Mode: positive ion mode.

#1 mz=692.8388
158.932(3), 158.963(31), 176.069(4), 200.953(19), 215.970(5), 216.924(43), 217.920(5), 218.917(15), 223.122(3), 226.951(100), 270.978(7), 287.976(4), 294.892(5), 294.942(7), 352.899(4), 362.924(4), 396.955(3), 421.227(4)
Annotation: Likely inorganic or metal-containing ion. RT 647 s.

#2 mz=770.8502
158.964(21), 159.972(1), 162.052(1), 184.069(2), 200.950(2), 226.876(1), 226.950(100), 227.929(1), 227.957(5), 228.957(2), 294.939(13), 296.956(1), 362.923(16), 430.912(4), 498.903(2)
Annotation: Reads as salt cluster ion (C11H7O18F6Na10+). RT 656 s.

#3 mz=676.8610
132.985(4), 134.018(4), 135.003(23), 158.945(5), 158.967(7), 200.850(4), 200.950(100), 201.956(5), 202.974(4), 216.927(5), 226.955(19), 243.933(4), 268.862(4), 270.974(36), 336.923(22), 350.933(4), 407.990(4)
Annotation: Likely inorganic or metal-containing ion. RT 627 s.

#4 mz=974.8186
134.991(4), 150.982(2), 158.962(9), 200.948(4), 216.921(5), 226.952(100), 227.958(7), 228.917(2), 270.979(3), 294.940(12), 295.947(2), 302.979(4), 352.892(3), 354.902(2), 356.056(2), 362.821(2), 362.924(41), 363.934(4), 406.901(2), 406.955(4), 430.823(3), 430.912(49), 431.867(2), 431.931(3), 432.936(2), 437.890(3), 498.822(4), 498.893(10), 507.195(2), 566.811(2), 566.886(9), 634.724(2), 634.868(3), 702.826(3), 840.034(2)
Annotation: Reads as salt cluster ion (C14H14O28Na15+). RT 649 s.

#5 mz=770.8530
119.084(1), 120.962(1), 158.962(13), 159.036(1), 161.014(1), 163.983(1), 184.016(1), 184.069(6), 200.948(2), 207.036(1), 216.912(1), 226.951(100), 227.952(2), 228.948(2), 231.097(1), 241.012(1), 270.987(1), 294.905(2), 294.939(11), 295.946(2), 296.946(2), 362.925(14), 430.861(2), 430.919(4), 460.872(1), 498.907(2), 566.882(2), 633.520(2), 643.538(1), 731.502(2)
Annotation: Reads as salt cluster ion (C11H7O18F6Na10+). RT 624 s.

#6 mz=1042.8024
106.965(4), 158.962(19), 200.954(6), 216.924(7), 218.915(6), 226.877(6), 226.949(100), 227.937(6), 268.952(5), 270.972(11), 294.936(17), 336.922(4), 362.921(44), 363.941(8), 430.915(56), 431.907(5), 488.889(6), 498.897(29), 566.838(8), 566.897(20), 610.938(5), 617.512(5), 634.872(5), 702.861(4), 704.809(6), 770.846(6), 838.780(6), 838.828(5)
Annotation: Reads as salt cluster ion (C15H11O26F6Na14+). RT 625 s.

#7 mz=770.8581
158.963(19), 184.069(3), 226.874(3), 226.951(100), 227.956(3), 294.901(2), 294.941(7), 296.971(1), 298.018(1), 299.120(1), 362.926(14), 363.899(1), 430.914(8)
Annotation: Reads as salt cluster ion (C11H7O18F6Na10+). RT 657 s.

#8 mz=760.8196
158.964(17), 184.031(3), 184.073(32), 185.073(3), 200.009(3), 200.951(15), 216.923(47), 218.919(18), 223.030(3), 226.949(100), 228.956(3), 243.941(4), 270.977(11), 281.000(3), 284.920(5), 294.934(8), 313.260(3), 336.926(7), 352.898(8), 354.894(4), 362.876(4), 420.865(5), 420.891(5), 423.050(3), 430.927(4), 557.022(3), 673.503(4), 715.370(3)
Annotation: Reads as salt cluster ion (C10H10O20ClNa12+). RT 645 s.

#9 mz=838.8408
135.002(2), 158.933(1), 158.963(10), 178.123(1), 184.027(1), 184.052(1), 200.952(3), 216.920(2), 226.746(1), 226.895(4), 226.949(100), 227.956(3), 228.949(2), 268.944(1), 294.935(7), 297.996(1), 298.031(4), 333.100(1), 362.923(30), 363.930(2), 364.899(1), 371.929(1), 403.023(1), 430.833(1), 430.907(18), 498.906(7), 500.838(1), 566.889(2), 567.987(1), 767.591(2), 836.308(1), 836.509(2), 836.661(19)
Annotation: Reads as salt cluster ion (C12H8O20F6Na11+). RT 631 s.

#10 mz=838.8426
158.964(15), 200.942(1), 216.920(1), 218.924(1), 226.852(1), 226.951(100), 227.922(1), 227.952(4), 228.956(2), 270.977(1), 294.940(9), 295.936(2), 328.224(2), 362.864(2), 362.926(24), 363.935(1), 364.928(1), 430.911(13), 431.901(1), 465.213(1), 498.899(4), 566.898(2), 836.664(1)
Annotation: Reads as salt cluster ion (C12H8O20F6Na11+). RT 652 s.

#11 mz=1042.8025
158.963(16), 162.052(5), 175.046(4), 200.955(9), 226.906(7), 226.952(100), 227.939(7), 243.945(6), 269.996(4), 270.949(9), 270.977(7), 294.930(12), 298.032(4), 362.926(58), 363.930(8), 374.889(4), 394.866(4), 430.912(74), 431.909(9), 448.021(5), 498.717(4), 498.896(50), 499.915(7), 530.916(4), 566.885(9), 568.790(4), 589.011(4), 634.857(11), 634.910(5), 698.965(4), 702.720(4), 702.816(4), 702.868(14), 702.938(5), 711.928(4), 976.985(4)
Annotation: Reads as salt cluster ion (C15H11O26F6Na14+). RT 656 s.

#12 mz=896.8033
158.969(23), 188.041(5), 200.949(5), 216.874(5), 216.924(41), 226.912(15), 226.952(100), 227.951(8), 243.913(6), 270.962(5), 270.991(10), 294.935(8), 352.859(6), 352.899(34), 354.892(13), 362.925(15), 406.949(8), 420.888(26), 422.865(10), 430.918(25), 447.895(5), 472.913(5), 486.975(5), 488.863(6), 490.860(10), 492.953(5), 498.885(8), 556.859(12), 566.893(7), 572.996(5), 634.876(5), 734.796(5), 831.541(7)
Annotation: Reads as salt cluster ion (C11H13N2O26Na10K2+). RT 623 s.

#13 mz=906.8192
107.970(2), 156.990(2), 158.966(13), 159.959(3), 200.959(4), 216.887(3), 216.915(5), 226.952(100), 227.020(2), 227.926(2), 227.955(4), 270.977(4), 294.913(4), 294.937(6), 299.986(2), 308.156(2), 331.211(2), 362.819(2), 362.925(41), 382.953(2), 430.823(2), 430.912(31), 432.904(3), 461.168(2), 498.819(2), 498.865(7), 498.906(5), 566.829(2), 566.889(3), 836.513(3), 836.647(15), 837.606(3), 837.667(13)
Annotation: Reads as salt cluster ion (C13H13O26Na14+). A better scan would help confirm this. RT 631 s.

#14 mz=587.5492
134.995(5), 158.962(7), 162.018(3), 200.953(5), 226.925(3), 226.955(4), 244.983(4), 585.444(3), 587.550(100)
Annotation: Likely inorganic or metal-containing ion. RT 638 s.

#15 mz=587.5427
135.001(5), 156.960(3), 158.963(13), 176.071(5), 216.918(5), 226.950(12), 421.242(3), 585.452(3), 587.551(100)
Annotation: Likely inorganic or metal-containing ion. RT 636 s.

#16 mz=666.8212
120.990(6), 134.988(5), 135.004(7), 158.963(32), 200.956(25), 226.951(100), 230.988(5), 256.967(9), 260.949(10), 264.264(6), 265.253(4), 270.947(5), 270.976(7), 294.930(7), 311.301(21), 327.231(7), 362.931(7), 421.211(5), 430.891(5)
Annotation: Likely inorganic or metal-containing ion. RT 654 s.

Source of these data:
Source given for the study: animalia
Instrument: maXis
Preparation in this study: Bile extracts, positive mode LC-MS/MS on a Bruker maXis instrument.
Material: bile
Method: positive mode LC-MS/MS, maXis
Dataset: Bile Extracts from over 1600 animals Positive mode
Keywords: Bile Acids, Animals, Bile Salts
